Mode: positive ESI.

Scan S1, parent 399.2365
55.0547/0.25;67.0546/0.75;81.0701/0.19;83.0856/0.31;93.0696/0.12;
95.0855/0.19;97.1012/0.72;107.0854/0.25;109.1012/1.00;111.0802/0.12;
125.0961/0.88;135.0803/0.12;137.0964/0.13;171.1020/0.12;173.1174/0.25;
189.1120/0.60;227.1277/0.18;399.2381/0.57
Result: Ion C21H35O7+, likely [M+H]+ of C21H34O7; structure open. Retention 297 s.
Peak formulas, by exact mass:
  399.2381 C21H35O7+ precursor
  227.1277 C12H19O4+
  189.1120 C9H17O4+
  173.1174 C9H17O3+
  171.1020 C9H15O3+
  137.0964 C9H13O+
  135.0803 C9H11O+
  125.0961 C8H13O+
  111.0802 C7H11O+
  109.1012 C8H13+
  107.0854 C8H11+
  97.1012 C7H13+
  95.0855 C7H11+
  93.0696 C7H9+
  83.0856 C6H11+
  81.0701 C6H9+
  67.0546 C5H7+
  55.0547 C4H7+

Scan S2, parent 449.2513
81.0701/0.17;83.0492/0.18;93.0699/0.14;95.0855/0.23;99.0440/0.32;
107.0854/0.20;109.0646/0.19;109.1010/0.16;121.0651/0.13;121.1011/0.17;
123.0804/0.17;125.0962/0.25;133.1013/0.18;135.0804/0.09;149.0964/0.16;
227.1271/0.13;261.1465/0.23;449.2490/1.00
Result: Candidate ion formulas, none certain: C23H38NaO7+ 0.23. Small ions: 149.0964 C10H13O+, 135.0804 C9H11O+, 133.1013 C10H13+, 125.0962 C8H13O+, 123.0804 C8H11O+, 121.1011 C9H13+, 121.0651 C8H9O+, 109.1010 C8H13+, 109.0646 C7H9O+, 107.0854 C8H11+, 99.0440 C5H7O2+, 95.0855 C7H11+, 93.0699 C7H9+, 83.0492 C5H7O+, 81.0701 C6H9+. Retention 299 s.

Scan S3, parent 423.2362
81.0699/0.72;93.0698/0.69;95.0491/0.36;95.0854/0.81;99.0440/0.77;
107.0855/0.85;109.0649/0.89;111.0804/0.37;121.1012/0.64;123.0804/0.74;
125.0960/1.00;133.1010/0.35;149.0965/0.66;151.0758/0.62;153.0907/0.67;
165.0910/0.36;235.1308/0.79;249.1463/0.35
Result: Candidate ion formulas, none certain: C23H35O7+ 0.16. Small ions: 165.0910 C10H13O2+, 149.0965 C10H13O+, 133.1010 C10H13+, 125.0960 C8H13O+, 123.0804 C8H11O+, 121.1012 C9H13+, 111.0804 C7H11O+, 109.0649 C7H9O+, 107.0855 C8H11+, 99.0440 C5H7O2+, 95.0854 C7H11+, 95.0491 C6H7O+, 93.0698 C7H9+, 81.0699 C6H9+. Retention 281 s.

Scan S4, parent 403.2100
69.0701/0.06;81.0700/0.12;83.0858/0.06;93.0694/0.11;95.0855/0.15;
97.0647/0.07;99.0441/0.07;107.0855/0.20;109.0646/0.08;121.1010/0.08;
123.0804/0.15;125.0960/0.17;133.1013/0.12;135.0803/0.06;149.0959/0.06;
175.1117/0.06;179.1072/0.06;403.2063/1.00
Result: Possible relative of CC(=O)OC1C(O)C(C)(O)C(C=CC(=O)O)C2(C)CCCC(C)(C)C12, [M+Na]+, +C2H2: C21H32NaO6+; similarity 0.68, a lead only. Candidate ion formulas, none certain: C23H31O6+ 0.24. Small ions: 149.0959 C10H13O+, 135.0803 C9H11O+, 133.1013 C10H13+, 125.0960 C8H13O+, 123.0804 C8H11O+, 121.1010 C9H13+, 109.0646 C7H9O+, 107.0855 C8H11+, 99.0441 C5H7O2+, 97.0647 C6H9O+, 95.0855 C7H11+, 93.0694 C7H9+, 83.0858 C6H11+, 81.0700 C6H9+, 69.0701 C5H9+. Retention 289 s.

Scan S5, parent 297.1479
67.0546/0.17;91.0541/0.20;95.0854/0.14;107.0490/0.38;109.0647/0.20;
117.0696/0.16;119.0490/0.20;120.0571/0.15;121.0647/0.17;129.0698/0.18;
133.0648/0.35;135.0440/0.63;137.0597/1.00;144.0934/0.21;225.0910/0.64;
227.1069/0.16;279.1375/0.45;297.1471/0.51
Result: Composition C19H21O3+; not identified further. A better scan would help confirm this. Retention 290 s.
Peak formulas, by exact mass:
  297.1471 C19H21O3+ precursor
  279.1375 C19H19O2+ loss of H2O
  227.1069 C15H15O2+ loss of C4H6O
  225.0910 C15H13O2+ loss of C4H8O
  144.0934 C11H12+•
  137.0597 C8H9O2+
  135.0440 C8H7O2+
  133.0648 C9H9O+
  129.0698 C10H9+
  121.0647 C8H9O+
  120.0571 C8H8O+•
  119.0490 C8H7O+
  117.0696 C9H9+
  109.0647 C7H9O+
  107.0490 C7H7O+
  95.0854 C7H11+
  91.0541 C7H7+
  67.0546 C5H7+

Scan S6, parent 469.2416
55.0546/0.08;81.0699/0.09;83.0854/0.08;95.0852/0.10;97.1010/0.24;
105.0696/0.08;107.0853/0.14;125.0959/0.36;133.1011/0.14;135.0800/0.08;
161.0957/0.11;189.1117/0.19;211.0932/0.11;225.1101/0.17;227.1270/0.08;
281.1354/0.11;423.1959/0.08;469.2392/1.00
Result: Small ions: 161.0957 C11H13O+, 135.0800 C9H11O+, 133.1011 C10H13+, 125.0959 C8H13O+, 107.0853 C8H11+, 105.0696 C8H9+, 97.1010 C7H13+, 95.0852 C7H11+, 83.0854 C6H11+, 81.0699 C6H9+, 55.0546 C4H7+. Retention 288 s.

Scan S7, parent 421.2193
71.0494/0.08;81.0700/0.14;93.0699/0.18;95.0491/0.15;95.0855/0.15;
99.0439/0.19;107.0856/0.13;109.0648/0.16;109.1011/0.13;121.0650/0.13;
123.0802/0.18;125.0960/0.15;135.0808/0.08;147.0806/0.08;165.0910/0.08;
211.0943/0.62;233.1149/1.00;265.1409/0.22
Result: Candidate ion formulas, none certain: C21H34NaO7+ 0.26. Small ions: 165.0910 C10H13O2+, 135.0808 C9H11O+, 125.0960 C8H13O+, 123.0802 C8H11O+, 121.0650 C8H9O+, 109.1011 C8H13+, 109.0648 C7H9O+, 107.0856 C8H11+, 99.0439 C5H7O2+, 95.0855 C7H11+, 95.0491 C6H7O+, 93.0699 C7H9+, 81.0700 C6H9+, 71.0494 C4H7O+. Retention 296 s.

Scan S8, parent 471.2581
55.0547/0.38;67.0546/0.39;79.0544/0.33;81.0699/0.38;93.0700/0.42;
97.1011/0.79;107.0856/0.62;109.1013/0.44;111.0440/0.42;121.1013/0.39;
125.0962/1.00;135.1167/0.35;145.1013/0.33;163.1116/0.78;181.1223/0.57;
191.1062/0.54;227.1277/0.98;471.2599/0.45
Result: Ion C24H39O9+, likely [M+H]+ of C24H38O9; structure open. Retention 285 s.
Peak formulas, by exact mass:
  471.2599 C24H39O9+ precursor
  227.1277 C12H19O4+
  191.1062 C12H15O2+
  181.1223 C11H17O2+
  163.1116 C11H15O+
  145.1013 C11H13+
  135.1167 C10H15+
  125.0962 C8H13O+
  121.1013 C9H13+
  111.0440 C6H7O2+
  109.1013 C8H13+
  107.0856 C8H11+
  97.1011 C7H13+
  93.0700 C7H9+
  81.0699 C6H9+
  79.0544 C6H7+
  67.0546 C5H7+
  55.0547 C4H7+

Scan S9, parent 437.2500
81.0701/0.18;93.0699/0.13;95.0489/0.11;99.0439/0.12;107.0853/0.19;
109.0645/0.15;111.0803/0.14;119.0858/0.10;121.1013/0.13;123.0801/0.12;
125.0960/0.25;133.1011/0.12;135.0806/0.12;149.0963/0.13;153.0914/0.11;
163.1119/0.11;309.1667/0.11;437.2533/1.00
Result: Ion formula probably C22H38NaO7+. This ion alone may not settle the call. Retention 282 s.
Peak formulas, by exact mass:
  437.2533 C22H38NaO7+ precursor
  309.1667 C15H26NaO5+
  163.1119 C11H15O+
  153.0914 C9H13O2+
  149.0963 C10H13O+
  135.0806 C9H11O+
  133.1011 C10H13+
  125.0960 C8H13O+
  123.0801 C8H11O+
  121.1013 C9H13+
  119.0858 C9H11+
  111.0803 C7H11O+
  109.0645 C7H9O+
  107.0853 C8H11+
  99.0439 C5H7O2+
  95.0489 C6H7O+
  93.0699 C7H9+
  81.0701 C6H9+

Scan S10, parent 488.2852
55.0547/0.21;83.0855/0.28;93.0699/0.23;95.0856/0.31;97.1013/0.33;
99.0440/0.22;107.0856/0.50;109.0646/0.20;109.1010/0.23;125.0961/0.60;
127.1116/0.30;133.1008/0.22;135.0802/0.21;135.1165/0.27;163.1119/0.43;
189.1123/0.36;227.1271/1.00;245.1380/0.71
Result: Ion formula probably C24H42NO9+. This ion alone may not settle the call. Retention 299 s.
Peak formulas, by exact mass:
  245.1380 C12H21O5+
  227.1271 C12H19O4+
  189.1123 C9H17O4+
  163.1119 C11H15O+
  135.1165 C10H15+
  135.0802 C9H11O+
  133.1008 C10H13+
  127.1116 C8H15O+
  125.0961 C8H13O+
  109.1010 C8H13+
  109.0646 C7H9O+
  107.0856 C8H11+
  99.0440 C5H7O2+
  97.1013 C7H13+
  95.0856 C7H11+
  93.0699 C7H9+
  83.0855 C6H11+
  55.0547 C4H7+

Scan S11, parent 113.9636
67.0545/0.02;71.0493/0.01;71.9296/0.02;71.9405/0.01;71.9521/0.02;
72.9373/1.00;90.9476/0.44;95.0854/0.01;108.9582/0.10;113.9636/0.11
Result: Probably not a sample metabolite as such: iron adduct ion, FeC2H4NO+. Retention 299 s.

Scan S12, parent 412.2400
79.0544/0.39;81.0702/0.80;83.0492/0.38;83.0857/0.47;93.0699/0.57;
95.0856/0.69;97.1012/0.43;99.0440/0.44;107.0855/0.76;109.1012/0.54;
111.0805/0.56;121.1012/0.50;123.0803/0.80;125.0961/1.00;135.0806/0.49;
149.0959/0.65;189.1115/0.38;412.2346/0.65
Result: Small ions: 149.0959 C10H13O+, 135.0806 C9H11O+, 125.0961 C8H13O+, 123.0803 C8H11O+, 121.1012 C9H13+, 111.0805 C7H11O+, 109.1012 C8H13+, 107.0855 C8H11+, 99.0440 C5H7O2+, 97.1012 C7H13+, 95.0856 C7H11+, 93.0699 C7H9+, 83.0857 C6H11+, 83.0492 C5H7O+, 81.0702 C6H9+, 79.0544 C6H7+. Retention 284 s.

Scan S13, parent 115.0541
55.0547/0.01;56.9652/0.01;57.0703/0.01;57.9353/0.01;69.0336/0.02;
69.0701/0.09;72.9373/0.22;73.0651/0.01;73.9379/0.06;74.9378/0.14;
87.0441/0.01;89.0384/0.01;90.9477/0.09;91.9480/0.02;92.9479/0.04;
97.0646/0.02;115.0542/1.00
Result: Composition C9H7+; not identified further. This ion alone may not settle the call. Retention 286 s.

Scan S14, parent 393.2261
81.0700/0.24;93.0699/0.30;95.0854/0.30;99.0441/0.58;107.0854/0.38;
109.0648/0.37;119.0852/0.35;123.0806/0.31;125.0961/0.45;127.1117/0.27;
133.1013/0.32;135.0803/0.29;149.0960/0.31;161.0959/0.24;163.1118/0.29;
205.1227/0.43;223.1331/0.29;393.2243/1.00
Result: Ion C20H34NaO6+, likely [M+Na]+ of C20H34O6; structure open. Retention 300 s.
Peak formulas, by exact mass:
  393.2243 C20H34NaO6+ precursor
  223.1331 C13H19O3+
  205.1227 C13H17O2+
  163.1118 C11H15O+
  161.0959 C11H13O+
  149.0960 C10H13O+
  135.0803 C9H11O+
  133.1013 C10H13+
  127.1117 C8H15O+
  125.0961 C8H13O+
  123.0806 C8H11O+
  119.0852 C9H11+
  109.0648 C7H9O+
  107.0854 C8H11+
  99.0441 C5H7O2+
  95.0854 C7H11+
  93.0699 C7H9+
  81.0700 C6H9+

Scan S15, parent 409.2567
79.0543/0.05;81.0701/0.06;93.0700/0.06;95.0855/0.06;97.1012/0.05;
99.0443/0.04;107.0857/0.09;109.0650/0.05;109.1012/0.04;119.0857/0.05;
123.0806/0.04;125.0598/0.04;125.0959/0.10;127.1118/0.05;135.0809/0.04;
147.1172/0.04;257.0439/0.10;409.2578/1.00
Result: Ion formula probably C23H37O6+. This ion alone may not settle the call. Retention 300 s.
Peak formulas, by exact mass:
  409.2578 C23H37O6+ precursor
  147.1172 C11H15+
  135.0809 C9H11O+
  127.1118 C8H15O+
  125.0959 C8H13O+
  125.0598 C7H9O2+
  123.0806 C8H11O+
  119.0857 C9H11+
  109.1012 C8H13+
  109.0650 C7H9O+
  107.0857 C8H11+
  99.0443 C5H7O2+
  97.1012 C7H13+
  95.0855 C7H11+
  93.0700 C7H9+
  81.0701 C6H9+
  79.0543 C6H7+

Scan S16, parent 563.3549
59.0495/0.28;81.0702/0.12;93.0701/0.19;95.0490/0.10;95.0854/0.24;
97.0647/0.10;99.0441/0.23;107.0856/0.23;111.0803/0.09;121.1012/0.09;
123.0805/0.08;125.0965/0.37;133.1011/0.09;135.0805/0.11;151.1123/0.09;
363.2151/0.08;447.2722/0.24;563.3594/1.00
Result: Ion formula probably C32H51O8+. A better scan would help confirm this. Retention 299 s.
Peak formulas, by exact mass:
  563.3594 C32H51O8+ precursor
  151.1123 C10H15O+
  135.0805 C9H11O+
  133.1011 C10H13+
  125.0965 C8H13O+
  123.0805 C8H11O+
  121.1012 C9H13+
  111.0803 C7H11O+
  107.0856 C8H11+
  99.0441 C5H7O2+
  97.0647 C6H9O+
  95.0854 C7H11+
  95.0490 C6H7O+
  93.0701 C7H9+
  81.0702 C6H9+
  59.0495 C3H7O+

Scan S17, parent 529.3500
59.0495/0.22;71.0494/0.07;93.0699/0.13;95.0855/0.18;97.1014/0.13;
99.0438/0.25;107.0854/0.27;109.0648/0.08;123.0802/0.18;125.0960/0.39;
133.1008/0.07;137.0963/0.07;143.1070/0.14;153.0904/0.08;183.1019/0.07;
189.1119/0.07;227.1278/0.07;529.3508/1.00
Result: Ion formula probably C30H50NaO6+. This ion alone may not settle the call. Retention 296 s.
Peak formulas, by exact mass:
  529.3508 C30H50NaO6+ precursor
  227.1278 C12H19O4+
  189.1119 C9H17O4+
  183.1019 C10H15O3+
  153.0904 C9H13O2+
  143.1070 C8H15O2+
  137.0963 C9H13O+
  133.1008 C10H13+
  125.0960 C8H13O+
  123.0802 C8H11O+
  109.0648 C7H9O+
  107.0854 C8H11+
  99.0438 C5H7O2+
  97.1014 C7H13+
  95.0855 C7H11+
  93.0699 C7H9+
  71.0494 C4H7O+
  59.0495 C3H7O+

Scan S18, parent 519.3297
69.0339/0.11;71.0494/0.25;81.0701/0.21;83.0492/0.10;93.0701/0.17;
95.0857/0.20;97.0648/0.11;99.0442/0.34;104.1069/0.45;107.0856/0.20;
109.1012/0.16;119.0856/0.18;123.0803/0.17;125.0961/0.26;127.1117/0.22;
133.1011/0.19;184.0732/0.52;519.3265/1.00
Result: Small ions: 133.1011 C10H13+, 127.1117 C8H15O+, 125.0961 C8H13O+, 123.0803 C8H11O+, 119.0856 C9H11+, 109.1012 C8H13+, 107.0856 C8H11+, 104.1069 C5H14NO+, 99.0442 C5H7O2+, 97.0648 C6H9O+, 95.0857 C7H11+, 93.0701 C7H9+, 83.0492 C5H7O+, 81.0701 C6H9+, 71.0494 C4H7O+, 69.0339 C4H5O+. Possible markers: 104.1069 (choline). Retention 300 s.

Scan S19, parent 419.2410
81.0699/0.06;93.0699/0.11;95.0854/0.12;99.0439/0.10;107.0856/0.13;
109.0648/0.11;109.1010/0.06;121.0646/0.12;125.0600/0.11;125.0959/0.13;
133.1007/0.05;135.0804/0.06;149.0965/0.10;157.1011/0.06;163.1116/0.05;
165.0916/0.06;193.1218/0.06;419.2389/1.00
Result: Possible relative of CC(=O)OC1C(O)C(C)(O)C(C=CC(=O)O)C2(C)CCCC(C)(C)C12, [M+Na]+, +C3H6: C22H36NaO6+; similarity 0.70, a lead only. Candidate ion formulas, none certain: C24H35O6+ 0.84. Under C24H35O6+: fragment formulas: 193.1218 C12H17O2+, 165.0916 C10H13O2+, 163.1116 C11H15O+, 157.1011 C12H13+, 149.0965 C10H13O+, 135.0804 C9H11O+, 133.1007 C10H13+, 125.0959 C8H13O+, 125.0600 C7H9O2+, 121.0646 C8H9O+, 109.1010 C8H13+, 109.0648 C7H9O+, 107.0856 C8H11+, 99.0439 C5H7O2+, 95.0854 C7H11+, 93.0699 C7H9+, 81.0699 C6H9+. Retention 300 s.

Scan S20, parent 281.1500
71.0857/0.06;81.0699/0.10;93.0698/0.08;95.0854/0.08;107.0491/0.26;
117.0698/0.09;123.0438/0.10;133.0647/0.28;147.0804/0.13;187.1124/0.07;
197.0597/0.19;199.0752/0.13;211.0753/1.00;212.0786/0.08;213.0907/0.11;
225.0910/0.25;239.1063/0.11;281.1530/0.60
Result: Small ions: 123.0438 C7H7O2+, 117.0698 C9H9+, 107.0491 C7H7O+, 95.0854 C7H11+, 93.0698 C7H9+, 81.0699 C6H9+, 71.0857 C5H11+. Retention 289 s.

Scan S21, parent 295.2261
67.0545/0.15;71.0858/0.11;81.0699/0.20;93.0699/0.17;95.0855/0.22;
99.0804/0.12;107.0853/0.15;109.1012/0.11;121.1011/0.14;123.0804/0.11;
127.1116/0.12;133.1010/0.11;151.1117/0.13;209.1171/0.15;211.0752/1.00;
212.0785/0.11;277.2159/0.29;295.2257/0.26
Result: Ion C18H31O3+, likely [M+H]+ of C18H30O3; structure open. Retention 293 s.
Peak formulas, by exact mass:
  295.2257 C18H31O3+ precursor
  277.2159 C18H29O2+ loss of H2O
  209.1171 C12H17O3+ loss of C6H14
  151.1117 C10H15O+
  133.1010 C10H13+
  127.1116 C8H15O+
  123.0804 C8H11O+
  121.1011 C9H13+
  109.1012 C8H13+
  107.0853 C8H11+
  99.0804 C6H11O+
  95.0855 C7H11+
  93.0699 C7H9+
  81.0699 C6H9+
  71.0858 C5H11+
  67.0545 C5H7+

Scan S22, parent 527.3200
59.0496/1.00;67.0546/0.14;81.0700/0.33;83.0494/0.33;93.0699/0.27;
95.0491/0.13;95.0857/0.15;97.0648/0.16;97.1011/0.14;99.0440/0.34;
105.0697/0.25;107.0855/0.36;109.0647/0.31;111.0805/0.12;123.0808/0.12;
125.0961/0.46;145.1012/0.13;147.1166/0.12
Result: Ion formula probably C28H47O9+. Retention 287 s.
Peak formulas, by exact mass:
  147.1166 C11H15+
  145.1012 C11H13+
  125.0961 C8H13O+
  123.0808 C8H11O+
  111.0805 C7H11O+
  109.0647 C7H9O+
  107.0855 C8H11+
  105.0697 C8H9+
  99.0440 C5H7O2+
  97.1011 C7H13+
  97.0648 C6H9O+
  95.0857 C7H11+
  95.0491 C6H7O+
  93.0699 C7H9+
  83.0494 C5H7O+
  81.0700 C6H9+
  67.0546 C5H7+
  59.0496 C3H7O+

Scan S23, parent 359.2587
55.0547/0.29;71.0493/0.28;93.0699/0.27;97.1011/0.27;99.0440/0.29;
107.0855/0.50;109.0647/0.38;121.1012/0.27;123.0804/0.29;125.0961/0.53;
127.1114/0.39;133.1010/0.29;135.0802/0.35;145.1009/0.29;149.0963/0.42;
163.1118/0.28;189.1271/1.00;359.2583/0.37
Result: Ion formula probably C23H35O3+. Retention 286 s.
Peak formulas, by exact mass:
  359.2583 C23H35O3+ precursor
  189.1271 C13H17O+
  163.1118 C11H15O+
  149.0963 C10H13O+
  145.1009 C11H13+
  135.0802 C9H11O+
  133.1010 C10H13+
  127.1114 C8H15O+
  125.0961 C8H13O+
  123.0804 C8H11O+
  121.1012 C9H13+
  109.0647 C7H9O+
  107.0855 C8H11+
  99.0440 C5H7O2+
  97.1011 C7H13+
  93.0699 C7H9+
  71.0493 C4H7O+
  55.0547 C4H7+

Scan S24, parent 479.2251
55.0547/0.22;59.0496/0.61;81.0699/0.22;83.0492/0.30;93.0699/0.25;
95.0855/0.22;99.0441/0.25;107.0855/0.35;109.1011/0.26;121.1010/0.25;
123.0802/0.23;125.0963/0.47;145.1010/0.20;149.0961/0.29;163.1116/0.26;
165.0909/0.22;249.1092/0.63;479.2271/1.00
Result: Ion C23H36NaO9+, likely [M+Na]+ of C23H36O9; structure open. A better scan would help confirm this. Retention 285 s.
Peak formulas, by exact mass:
  479.2271 C23H36NaO9+ precursor
  249.1092 C12H18NaO4+
  165.0909 C10H13O2+
  163.1116 C11H15O+
  149.0961 C10H13O+
  145.1010 C11H13+
  125.0963 C8H13O+
  123.0802 C8H11O+
  121.1010 C9H13+
  109.1011 C8H13+
  107.0855 C8H11+
  99.0441 C5H7O2+
  95.0855 C7H11+
  93.0699 C7H9+
  83.0492 C5H7O+
  81.0699 C6H9+
  59.0496 C3H7O+
  55.0547 C4H7+

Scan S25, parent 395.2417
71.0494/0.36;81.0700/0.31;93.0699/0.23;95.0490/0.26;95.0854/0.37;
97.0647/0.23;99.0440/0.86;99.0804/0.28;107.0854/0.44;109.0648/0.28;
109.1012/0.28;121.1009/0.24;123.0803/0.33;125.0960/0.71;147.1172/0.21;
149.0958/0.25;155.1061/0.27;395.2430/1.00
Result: Ion formula probably C22H35O6+. Retention 300 s.
Chance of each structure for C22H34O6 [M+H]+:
  CC1(C)OC2(CCC(C)(C3CCC(C4(C)CCC(=O)O4)O3)O2)C2(C)CCC1O2: 0.22
  not listed: 0.78
Peak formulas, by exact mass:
  395.2430 C22H35O6+ precursor
  155.1061 C9H15O2+
  149.0958 C10H13O+
  147.1172 C11H15+
  125.0960 C8H13O+
  123.0803 C8H11O+
  121.1009 C9H13+
  109.1012 C8H13+
  109.0648 C7H9O+
  107.0854 C8H11+
  99.0804 C6H11O+
  99.0440 C5H7O2+
  97.0647 C6H9O+
  95.0854 C7H11+
  95.0490 C6H7O+
  93.0699 C7H9+
  81.0700 C6H9+
  71.0494 C4H7O+

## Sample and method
Sample origin: Homo sapiens
Mass spectrometer: Q Exactive
Study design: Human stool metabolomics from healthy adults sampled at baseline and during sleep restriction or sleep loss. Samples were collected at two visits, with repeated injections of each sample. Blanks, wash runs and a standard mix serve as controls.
Treatment: baseline (normal sleep)
Extract: ethanol-water (9:1)
Time: visit 2
Material: stool
Method: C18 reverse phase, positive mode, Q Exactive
Project: ONR Primary - Stool
